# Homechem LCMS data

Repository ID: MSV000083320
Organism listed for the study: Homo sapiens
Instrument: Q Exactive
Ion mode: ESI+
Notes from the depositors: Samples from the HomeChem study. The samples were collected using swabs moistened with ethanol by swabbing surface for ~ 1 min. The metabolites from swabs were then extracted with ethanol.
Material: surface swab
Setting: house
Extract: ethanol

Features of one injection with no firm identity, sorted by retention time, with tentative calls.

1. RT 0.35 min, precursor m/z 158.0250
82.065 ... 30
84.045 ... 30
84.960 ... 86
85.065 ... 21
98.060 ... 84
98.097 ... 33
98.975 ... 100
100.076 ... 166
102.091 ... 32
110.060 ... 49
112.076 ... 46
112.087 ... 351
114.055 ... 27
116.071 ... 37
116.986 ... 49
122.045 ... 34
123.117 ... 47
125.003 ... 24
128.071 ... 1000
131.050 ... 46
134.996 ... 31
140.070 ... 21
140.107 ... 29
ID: No annotation.

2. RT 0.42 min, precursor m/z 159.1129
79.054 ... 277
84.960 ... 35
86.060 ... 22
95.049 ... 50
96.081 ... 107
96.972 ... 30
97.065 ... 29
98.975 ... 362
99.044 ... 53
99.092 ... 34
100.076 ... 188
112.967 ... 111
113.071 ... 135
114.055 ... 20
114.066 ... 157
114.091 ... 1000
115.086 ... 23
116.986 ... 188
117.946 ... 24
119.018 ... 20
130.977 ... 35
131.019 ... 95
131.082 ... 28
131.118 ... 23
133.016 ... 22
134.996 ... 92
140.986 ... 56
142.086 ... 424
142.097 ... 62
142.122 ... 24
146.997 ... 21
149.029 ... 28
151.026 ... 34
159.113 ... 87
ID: Likely formula C7H14N2O2 ([M+H]+, ion C7H15N2O2+). Confidence 0.84.
Peak assignments: 159.113 = C7H15N2O2+ (precursor); 142.086 = C7H12NO2+; 114.091 = C6H12NO+; 113.071 = C5H9N2O+; 100.076 = C5H10NO+; 99.044 = C5H7O2+; 96.081 = C6H10N+; 95.049 = C6H7O+; 79.054 = C6H7+

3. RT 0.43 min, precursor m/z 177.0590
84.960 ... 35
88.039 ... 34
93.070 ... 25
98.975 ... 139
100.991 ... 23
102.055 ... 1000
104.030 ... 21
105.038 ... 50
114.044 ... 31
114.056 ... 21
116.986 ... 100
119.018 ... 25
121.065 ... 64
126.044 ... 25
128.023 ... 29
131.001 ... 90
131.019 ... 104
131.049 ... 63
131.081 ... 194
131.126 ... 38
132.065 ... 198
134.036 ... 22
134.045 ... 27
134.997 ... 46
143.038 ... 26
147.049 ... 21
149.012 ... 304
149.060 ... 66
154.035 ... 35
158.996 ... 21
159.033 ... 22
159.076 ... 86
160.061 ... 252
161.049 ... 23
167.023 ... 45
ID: Unassigned.

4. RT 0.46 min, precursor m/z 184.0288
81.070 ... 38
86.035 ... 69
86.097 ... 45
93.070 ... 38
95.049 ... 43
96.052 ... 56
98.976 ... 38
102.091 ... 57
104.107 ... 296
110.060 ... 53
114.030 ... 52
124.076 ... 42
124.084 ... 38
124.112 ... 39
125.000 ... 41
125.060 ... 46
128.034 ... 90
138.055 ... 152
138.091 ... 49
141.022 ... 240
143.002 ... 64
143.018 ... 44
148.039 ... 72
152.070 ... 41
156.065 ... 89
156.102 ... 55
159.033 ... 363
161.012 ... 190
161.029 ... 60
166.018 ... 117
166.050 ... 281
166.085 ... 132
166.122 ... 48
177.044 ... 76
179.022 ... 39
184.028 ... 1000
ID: Losses from the precursor: H2O to 166.018, HNCO to 141.022. Fragments with one fitting formula: 138.055 C7H8NO2+, 110.060 C6H8NO+, 95.049 C6H7O+.

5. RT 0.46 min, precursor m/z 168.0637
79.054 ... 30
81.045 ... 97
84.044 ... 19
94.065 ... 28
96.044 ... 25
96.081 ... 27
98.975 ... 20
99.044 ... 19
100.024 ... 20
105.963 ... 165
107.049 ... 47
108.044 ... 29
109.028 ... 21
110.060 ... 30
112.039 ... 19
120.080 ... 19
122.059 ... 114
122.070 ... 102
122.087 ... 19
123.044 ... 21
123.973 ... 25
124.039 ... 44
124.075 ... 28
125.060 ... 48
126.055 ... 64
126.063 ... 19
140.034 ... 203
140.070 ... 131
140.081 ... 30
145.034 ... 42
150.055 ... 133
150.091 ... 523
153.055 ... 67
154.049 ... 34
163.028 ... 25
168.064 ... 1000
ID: Fragments with one fitting formula: 140.034 C6H6NO3+, 126.055 C6H8NO2+, 125.060 C7H9O2+, 110.060 C6H8NO+, 96.081 C6H10N+, 94.065 C6H8N+, 79.054 C6H7+.

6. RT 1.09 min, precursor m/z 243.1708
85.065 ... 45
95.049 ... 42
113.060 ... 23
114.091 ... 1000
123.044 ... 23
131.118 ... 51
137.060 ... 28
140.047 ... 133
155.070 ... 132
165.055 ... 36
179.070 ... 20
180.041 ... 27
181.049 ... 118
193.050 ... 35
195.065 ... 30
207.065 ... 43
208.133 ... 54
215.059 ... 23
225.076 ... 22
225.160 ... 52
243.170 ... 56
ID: Formula candidates: C12H23N2O3+ 0.74. The first would be C12H22N2O3 as [M+H]+. Assuming C12H23N2O3+: fragment formulas: 225.160 C12H21N2O2+, 208.133 C12H18NO2+, 155.070 C8H11O3+, 131.118 C6H15N2O+, 114.091 C6H12NO+, 95.049 C6H7O+, 85.065 C5H9O+.

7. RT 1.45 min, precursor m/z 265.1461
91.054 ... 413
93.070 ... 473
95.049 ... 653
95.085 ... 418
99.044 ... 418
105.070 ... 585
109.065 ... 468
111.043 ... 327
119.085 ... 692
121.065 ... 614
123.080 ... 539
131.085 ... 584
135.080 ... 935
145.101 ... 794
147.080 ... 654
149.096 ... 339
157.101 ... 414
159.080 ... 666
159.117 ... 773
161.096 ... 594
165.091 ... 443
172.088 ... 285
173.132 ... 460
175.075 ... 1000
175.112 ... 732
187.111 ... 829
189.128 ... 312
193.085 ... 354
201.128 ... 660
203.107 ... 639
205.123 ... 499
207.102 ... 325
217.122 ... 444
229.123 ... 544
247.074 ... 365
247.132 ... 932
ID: Fragments with one fitting formula: 173.132 C13H17+, 159.117 C12H15+, 157.101 C12H13+, 145.101 C11H13+, 131.085 C10H11+, 119.085 C9H11+, 105.070 C8H9+, 95.085 C7H11+, 93.070 C7H9+, 91.054 C7H7+.

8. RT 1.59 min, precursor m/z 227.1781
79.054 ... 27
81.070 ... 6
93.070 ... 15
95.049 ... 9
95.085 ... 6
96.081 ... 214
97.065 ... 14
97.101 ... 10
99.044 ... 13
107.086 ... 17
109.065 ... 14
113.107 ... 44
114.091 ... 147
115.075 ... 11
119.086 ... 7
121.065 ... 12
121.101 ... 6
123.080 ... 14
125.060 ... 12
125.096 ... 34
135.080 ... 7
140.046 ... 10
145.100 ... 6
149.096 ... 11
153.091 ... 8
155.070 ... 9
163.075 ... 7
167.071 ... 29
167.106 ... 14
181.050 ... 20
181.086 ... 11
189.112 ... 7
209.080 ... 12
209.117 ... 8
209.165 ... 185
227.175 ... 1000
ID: The ion at 114.091 would be the monomer if this is a proton-bound dimer. Fragments with one fitting formula: 107.086 C8H11+, 93.070 C7H9+, 79.054 C6H7+.

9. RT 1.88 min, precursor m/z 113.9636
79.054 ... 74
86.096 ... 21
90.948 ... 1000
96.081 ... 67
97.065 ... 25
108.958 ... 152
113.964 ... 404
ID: Unknown.

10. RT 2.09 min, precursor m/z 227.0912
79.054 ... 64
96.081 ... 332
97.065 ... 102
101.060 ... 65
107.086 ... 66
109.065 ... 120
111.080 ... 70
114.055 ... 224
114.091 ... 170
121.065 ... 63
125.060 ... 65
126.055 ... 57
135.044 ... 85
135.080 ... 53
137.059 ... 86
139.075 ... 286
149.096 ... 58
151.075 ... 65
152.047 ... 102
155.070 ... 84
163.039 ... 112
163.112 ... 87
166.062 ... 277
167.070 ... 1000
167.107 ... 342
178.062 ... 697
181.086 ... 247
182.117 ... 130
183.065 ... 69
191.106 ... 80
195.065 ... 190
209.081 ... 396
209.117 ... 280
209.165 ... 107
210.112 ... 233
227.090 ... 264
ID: Likely formula C11H14O5 ([M+H]+, ion C11H15O5+). Confidence 0.80.
Peak assignments: 227.090 = C11H15O5+ (precursor); 209.081 = C11H13O4+; 195.065 = C10H11O4+; 183.065 = C9H11O4+; 181.086 = C10H13O3+; 178.062 = C10H10O3+•; 167.070 = C9H11O3+; 166.062 = C9H10O3+•; 163.039 = C9H7O3+; 155.070 = C8H11O3+; 152.047 = C8H8O3+•; 151.075 = C9H11O2+; 149.096 = C10H13O+; 139.075 = C8H11O2+; 137.059 = C8H9O2+; 135.080 = C9H11O+; 135.044 = C8H7O2+; 125.060 = C7H9O2+; 121.065 = C8H9O+; 111.080 = C7H11O+; 109.065 = C7H9O+; 107.086 = C8H11+; 101.060 = C5H9O2+; 97.065 = C6H9O+; 79.054 = C6H7+

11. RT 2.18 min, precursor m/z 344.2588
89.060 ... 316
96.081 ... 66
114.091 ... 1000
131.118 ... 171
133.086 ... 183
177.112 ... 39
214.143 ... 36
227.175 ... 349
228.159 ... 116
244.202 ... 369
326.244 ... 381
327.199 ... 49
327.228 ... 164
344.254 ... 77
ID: Fragments with one fitting formula: 133.086 C6H13O3+, 131.118 C6H15N2O+, 114.091 C6H12NO+, 96.081 C6H10N+, 89.060 C4H9O2+.

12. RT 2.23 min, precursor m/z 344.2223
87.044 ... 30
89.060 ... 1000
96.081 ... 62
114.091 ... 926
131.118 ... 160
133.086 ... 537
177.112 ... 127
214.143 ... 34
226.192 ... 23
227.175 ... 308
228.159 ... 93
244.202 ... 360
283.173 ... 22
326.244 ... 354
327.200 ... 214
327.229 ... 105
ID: Fragments with one fitting formula: 133.086 C6H13O3+, 131.118 C6H15N2O+, 114.091 C6H12NO+, 96.081 C6H10N+, 89.060 C4H9O2+.

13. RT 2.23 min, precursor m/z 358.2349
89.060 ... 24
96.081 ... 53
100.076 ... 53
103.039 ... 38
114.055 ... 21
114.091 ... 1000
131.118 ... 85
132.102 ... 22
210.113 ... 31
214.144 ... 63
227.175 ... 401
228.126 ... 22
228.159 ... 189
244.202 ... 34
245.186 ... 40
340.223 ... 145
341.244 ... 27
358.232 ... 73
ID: Likely formula C17H31N3O5 ([M+H]+, ion C17H32N3O5+). Confidence 0.79.
Peak assignments: 358.232 = C17H32N3O5+ (precursor); 340.223 = C17H30N3O4+; 228.159 = C12H22NO3+; 227.175 = C12H23N2O2+; 214.144 = C11H20NO3+; 131.118 = C6H15N2O+; 114.091 = C6H12NO+; 100.076 = C5H10NO+; 96.081 = C6H10N+
Structure candidates for C17H31N3O5 [M+H]+, most likely first: NC(=O)CCCCCNC(=O)CCCCCNC(=O)CCCC(=O)O (in silico) 0.16; none of these 0.84

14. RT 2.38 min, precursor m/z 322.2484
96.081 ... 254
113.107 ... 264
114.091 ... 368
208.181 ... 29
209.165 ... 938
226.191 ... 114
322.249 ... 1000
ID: Tentative composition C18H32N3O2+. Confidence 0.83.
Peak assignments: 322.249 = C18H32N3O2+ (precursor); 226.191 = C12H24N3O+; 209.165 = C12H21N2O+; 114.091 = C6H12NO+; 113.107 = C6H13N2+; 96.081 = C6H10N+

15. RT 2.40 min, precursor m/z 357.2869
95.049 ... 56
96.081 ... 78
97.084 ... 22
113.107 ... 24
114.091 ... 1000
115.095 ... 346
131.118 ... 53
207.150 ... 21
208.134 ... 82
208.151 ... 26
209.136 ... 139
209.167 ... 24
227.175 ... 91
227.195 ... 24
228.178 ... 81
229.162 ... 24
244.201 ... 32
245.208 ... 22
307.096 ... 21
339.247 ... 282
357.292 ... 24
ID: Fragments with one fitting formula: 131.118 C6H15N2O+, 114.091 C6H12NO+, 96.081 C6H10N+, 95.049 C6H7O+.

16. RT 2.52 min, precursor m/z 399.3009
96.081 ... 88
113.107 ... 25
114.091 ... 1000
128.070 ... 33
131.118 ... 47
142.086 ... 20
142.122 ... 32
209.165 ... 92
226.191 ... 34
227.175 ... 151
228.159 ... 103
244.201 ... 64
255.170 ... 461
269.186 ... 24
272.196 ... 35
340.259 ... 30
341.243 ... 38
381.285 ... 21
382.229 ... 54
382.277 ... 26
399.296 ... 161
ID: Fragments with one fitting formula: 114.091 C6H12NO+, 96.081 C6H10N+.
